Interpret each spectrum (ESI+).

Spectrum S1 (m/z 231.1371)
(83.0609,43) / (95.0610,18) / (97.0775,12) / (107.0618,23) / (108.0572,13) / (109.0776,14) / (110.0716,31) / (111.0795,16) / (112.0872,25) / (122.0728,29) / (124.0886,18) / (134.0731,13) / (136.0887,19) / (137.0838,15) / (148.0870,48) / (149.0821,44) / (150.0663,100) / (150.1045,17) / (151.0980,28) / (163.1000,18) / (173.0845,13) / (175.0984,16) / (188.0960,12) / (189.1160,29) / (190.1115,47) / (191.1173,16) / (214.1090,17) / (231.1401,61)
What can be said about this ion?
Small ions: 148.0870 C8H10N3+, 112.0872 C5H10N3+, 110.0716 C5H8N3+, 95.0610 C5H7N2+, 83.0609 C4H7N2+. Often a marker: 110.0716 (histidine immonium); isomers are possible. No formula scored well. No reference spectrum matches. RT = 6.2 min

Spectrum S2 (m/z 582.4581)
(85.0770,9) / (85.1017,25) C6H13+ / (87.0452,5) C4H7O2+ / (89.0603,100) C4H9O2+ / (98.9856,4) / (108.8497,3) / (112.0879,5) / (115.1130,6) C7H15O+ / (117.0922,13) C6H13O2+ / (125.0009,5) / (133.0860,55) C6H13O3+ / (161.0836,4) / (169.0278,4) / (177.1144,8) / (187.0386,4) / (231.0662,20) / (299.2999,5) / (303.0662,4) / (306.3187,4) / (327.2065,16) / (397.3192,4) / (399.2543,5) / (433.8571,3) / (493.4258,4) / (530.6143,4) / (537.4470,7)
Which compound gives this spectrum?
Tentatively CCCCCCCCCCCCCCCC(=O)OCCOCCOCCOCCOCCOCCOCCO or a related isomer (C30H60O9, [M+NH4]+). Class: Fatty Acyls. A better scan would help confirm this. (p = 0.70). RT = 6.0 min.
Chance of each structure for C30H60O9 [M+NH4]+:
  70% CCCCCCCCCCCCCCCC(=O)OCCOCCOCCOCCOCCOCCOCCO
  30% other

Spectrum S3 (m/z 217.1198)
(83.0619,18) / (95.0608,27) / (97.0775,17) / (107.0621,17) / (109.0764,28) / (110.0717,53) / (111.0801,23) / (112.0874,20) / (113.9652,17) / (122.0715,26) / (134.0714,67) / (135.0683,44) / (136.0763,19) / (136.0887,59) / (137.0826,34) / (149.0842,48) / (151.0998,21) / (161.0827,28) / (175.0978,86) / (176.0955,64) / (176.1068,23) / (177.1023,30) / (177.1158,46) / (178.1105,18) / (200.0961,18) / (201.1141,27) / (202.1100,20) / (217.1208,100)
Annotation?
Best ion formula, uncertain: C10H13N6+. A better scan would help confirm this. RT = 6.3 min

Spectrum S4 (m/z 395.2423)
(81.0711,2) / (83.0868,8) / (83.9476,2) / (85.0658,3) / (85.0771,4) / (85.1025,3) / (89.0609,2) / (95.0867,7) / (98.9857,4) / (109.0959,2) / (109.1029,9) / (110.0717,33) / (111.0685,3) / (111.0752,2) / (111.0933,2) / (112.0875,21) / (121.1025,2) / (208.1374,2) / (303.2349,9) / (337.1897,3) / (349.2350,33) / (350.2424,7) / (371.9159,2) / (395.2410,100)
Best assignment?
Best ion formula, uncertain: C20H36NaO6+. A better scan would help confirm this. RT = 6.1 min

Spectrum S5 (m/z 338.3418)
(81.0705,35) C6H9+ / (83.0861,60) C6H11+ / (85.1026,12) / (86.0617,8) / (93.0714,9) / (95.0861,40) C7H11+ / (97.0653,16) C6H9O+ / (97.1016,58) C7H13+ / (100.0762,20) C5H10NO+ / (107.0871,12) / (109.1016,28) C8H13+ / (111.0808,19) C7H11O+ / (111.1185,26) / (114.0929,19) / (121.1029,22) / (123.1170,14) C9H15+ / (125.0979,12) / (125.1340,10) / (128.1072,15) C7H14NO+ / (135.1169,26) C10H15+ / (137.1345,9) / (139.1139,8) / (149.1345,22) / (163.1482,13) C12H19+ / (303.3047,28) C22H39+ loss of H2O + NH3 / (321.3149,41) C22H41O+ loss of NH3 / (322.3235,9) / (338.3416,100) C22H44NO+ (precursor)
Identity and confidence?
Likely formula C22H43NO ([M+H]+, ion C22H44NO+). Class: Fatty Acyls. (p = 0.97). RT = 6.2 min

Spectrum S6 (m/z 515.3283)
(85.0775,21) / (104.9423,3) / (105.9336,2) / (131.0827,3) / (184.1361,3) / (197.0391,14) / (253.1007,3) / (284.1057,2) / (291.0773,42) / (292.0855,6) / (309.1222,3) / (347.1403,62) C19H24O4P+ / (348.1129,3) / (348.1507,15) C19H25O4P+• / (403.2031,100) C23H32O4P+ / (404.2075,31) / (405.2166,4) / (459.2662,47) C27H40O4P+ loss of C4H8 / (460.2791,14)
Identity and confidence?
Likely formula C31H47O4P ([M+H]+, ion C31H48O4P+). (p = 0.88). RT = 6.0 min.
Chance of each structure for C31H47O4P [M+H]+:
  6% CC(=O)CP(=O)(Oc1ccc(C(C)(C)C)cc1C(C)(C)C)Oc1ccc(C(C)(C)C)cc1C(C)(C)C (in silico)
  6% CC(C)(C)c1cc2c(c(C(C)(C)C)c1)OP(=O)(O)Oc1c(cc(C(C)(C)C)cc1C(C)(C)C)CCC2
  88% other

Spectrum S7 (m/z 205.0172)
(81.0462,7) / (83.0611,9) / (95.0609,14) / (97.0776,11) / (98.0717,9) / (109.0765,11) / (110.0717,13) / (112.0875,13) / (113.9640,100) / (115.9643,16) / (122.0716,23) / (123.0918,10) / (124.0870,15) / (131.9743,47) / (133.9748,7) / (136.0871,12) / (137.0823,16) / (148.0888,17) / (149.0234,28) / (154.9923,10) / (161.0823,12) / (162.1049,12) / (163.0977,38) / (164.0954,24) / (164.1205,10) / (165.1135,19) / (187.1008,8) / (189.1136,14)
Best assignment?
Probably not a sample metabolite as such: iron adduct ion, FeC7H9N4+. A better scan would help confirm this. (p = 0.83). RT = 6.1 min

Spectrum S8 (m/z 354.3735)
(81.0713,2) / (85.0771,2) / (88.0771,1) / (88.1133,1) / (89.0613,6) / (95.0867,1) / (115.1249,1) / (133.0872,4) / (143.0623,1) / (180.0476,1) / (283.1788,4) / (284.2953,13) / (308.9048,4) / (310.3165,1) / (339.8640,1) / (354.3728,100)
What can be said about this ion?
[M+H]+ of C23H47NO; probably amylamine-C18:0, CCCCCCCCCCCCCCCCCC(=O)NCCCCC or a near isomer. RT = 6.4 min

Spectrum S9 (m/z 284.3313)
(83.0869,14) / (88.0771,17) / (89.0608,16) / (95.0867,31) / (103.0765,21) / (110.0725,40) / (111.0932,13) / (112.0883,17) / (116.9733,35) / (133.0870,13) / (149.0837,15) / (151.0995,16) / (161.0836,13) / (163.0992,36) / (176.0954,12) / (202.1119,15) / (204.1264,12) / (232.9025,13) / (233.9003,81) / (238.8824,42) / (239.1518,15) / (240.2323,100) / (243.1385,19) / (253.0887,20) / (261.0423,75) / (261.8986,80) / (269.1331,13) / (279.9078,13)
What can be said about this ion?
No formula scored well. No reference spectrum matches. RT = 6.0 min

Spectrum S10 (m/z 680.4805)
(87.0456,3) / (108.0872,3) / (115.0769,4) / (117.0913,9) / (175.1356,5) / (233.1788,3) / (327.0778,9) C18H16O4P+ / (383.1406,27) C22H24O4P+ / (384.1436,7) / (439.2033,53) C26H32O4P+ / (440.2068,16) / (495.1970,4) / (495.2657,100) C30H40O4P+ / (496.2691,41) / (497.2837,3) / (551.3282,50) C34H48O4P+ / (552.3314,22) / (607.3912,50) C38H56O4P+ loss of C4H11N / (608.3948,21) / (609.4110,3) / (663.4527,33) C42H64O4P+ loss of NH3 / (664.4569,21)
What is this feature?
[M+NH4]+ of C42H63O4P, probably Tris(2,4-di-tert-butylphenyl)phosphate, CC(C)(C)c1ccc(OP(=O)(Oc2ccc(C(C)(C)C)cc2C(C)(C)C)Oc2ccc(C(C)(C)C)cc2C(C)(C)C)c(C(C)(C)C)c1. Class: Organic phosphoric acids and derivatives. (p = 0.85). RT = 6.1 min.
Chance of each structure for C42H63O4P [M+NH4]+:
  85% Tris(2,4-di-tert-butylphenyl)phosphate, CC(C)(C)c1ccc(OP(=O)(Oc2ccc(C(C)(C)C)cc2C(C)(C)C)Oc2ccc(C(C)(C)C)cc2C(C)(C)C)c(C(C)(C)C)c1
  15% other

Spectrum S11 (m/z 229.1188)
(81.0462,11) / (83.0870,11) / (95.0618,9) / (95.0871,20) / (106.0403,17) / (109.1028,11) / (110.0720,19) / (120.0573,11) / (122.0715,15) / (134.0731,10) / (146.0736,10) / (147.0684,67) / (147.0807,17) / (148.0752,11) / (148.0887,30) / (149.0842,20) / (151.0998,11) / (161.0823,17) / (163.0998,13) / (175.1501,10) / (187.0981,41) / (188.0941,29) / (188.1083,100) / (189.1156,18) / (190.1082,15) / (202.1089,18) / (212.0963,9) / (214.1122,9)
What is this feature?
Best ion formula, uncertain: C11H13N6+. This spectrum alone may not be enough to confirm it. Some main peaks are unassigned, so the spectrum may be mixed. RT = 6.4 min

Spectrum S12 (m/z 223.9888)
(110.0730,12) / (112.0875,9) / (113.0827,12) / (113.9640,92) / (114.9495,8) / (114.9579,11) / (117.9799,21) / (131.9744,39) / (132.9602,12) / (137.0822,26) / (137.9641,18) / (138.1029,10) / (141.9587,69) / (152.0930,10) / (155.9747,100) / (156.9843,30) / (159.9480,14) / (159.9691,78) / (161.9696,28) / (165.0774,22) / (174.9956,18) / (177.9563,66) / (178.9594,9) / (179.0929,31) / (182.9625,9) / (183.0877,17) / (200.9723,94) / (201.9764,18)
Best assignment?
Reads as inorganic or metal-containing ion. (p = 0.80). RT = 6.1 min

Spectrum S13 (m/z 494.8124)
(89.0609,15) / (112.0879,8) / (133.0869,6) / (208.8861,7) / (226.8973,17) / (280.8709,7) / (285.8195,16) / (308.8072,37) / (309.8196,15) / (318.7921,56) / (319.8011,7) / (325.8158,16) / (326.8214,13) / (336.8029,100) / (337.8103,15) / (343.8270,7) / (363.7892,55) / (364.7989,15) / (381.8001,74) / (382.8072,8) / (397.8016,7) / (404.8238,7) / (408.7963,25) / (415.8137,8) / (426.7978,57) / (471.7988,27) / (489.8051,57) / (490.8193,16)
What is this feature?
Reads as inorganic or metal-containing ion. (p = 0.80). RT = 6.3 min

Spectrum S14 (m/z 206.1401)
(83.0618,23) / (95.0608,12) C5H7N2+ / (97.0776,15) / (98.0728,10) / (109.0764,10) C6H9N2+ loss of C4H7N3 / (110.0716,15) C5H8N3+ loss of C5H8N2 / (111.0922,10) C6H11N2+ loss of C4H5N3 / (112.0874,18) C5H10N3+ loss of C5H6N2 / (113.9640,12) / (115.9657,35) / (122.0715,21) C6H8N3+ loss of C4H8N2 / (123.0920,11) C7H11N2+ loss of C3H5N3 / (124.0872,26) C6H10N3+ loss of C4H6N2 / (133.9750,10) / (136.0885,10) / (137.0840,25) / (148.0869,42) C8H10N3+ loss of C2H6N2 / (149.0234,13) / (161.0824,15) C8H9N4+ loss of C2H7N / (163.0979,20) C8H11N4+ loss of C2H5N / (164.0954,27) / (164.1204,10) / (165.0771,10) / (165.1134,100) C8H13N4+ loss of C2H3N / (166.0973,25) / (179.0955,11) / (189.1136,14) C10H13N4+ loss of NH3 / (206.1400,36) C10H16N5+ (precursor)
Annotation?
Best ion formula, uncertain: C10H16N5+. (p = 0.68). RT = 5.9 min

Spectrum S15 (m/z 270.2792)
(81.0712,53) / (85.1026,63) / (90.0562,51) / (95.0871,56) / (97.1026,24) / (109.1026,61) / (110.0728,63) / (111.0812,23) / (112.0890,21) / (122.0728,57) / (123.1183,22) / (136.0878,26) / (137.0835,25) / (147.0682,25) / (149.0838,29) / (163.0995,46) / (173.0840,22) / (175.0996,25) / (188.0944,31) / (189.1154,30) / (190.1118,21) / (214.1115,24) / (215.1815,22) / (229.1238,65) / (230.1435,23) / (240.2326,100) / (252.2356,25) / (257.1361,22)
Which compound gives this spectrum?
No formula scored well. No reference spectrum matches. RT = 5.9 min

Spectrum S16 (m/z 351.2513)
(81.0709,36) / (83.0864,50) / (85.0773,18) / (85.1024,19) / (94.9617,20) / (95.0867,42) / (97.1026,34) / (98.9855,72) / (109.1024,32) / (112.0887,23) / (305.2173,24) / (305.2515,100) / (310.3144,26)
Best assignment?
Small ions: 83.0864 C6H11+, 81.0709 C6H9+. No formula scored well. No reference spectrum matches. RT = 6.1 min

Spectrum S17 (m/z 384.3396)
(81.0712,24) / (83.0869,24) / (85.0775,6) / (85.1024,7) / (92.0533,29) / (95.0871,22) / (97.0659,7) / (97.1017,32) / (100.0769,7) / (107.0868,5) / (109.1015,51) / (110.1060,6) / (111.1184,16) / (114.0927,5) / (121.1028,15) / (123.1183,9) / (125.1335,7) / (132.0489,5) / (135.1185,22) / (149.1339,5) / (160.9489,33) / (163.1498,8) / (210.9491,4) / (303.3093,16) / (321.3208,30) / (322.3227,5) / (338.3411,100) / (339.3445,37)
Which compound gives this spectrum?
Small ions: 125.1335 C9H17+, 109.1015 C8H13+, 97.1017 C7H13+, 97.0659 C6H9O+. No formula scored well. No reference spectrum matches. RT = 6.0 min

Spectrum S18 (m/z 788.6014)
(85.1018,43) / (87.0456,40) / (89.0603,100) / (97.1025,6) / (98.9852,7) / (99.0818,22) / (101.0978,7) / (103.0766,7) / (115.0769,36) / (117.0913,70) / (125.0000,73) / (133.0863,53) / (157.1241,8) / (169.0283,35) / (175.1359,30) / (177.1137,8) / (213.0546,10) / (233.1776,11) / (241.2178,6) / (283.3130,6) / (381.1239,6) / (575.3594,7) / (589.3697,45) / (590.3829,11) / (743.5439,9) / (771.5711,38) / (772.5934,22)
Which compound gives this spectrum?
Best ion formula, uncertain: C40H84NO13+. The selected precursor is its M+2 isotope peak. (p = 0.76). RT = 6.0 min

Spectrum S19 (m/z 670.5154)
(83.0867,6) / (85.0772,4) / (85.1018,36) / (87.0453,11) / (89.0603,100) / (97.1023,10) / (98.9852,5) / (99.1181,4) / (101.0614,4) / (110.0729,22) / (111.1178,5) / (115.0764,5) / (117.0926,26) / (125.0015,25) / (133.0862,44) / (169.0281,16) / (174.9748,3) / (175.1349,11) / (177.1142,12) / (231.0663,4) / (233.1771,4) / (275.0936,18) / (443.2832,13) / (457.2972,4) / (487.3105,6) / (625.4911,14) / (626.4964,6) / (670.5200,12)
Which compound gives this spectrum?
Small ions: 133.0862 C6H13O3+, 115.0764 C6H11O2+, 111.1178 C8H15+, 97.1023 C7H13+, 89.0603 C4H9O2+, 85.1018 C6H13+. Often a marker: 133.0862 (polyethylene glycol unit), 89.0603 (polyethylene glycol unit); isomers are possible. No formula scored well. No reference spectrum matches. RT = 5.9 min

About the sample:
Listed for the study as a whole: Homo sapiens, environmental samples
Instrument: Orbitrap (Q-Exactive)
Preparation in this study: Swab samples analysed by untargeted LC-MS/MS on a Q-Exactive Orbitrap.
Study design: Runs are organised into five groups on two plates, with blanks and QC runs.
Material: swab
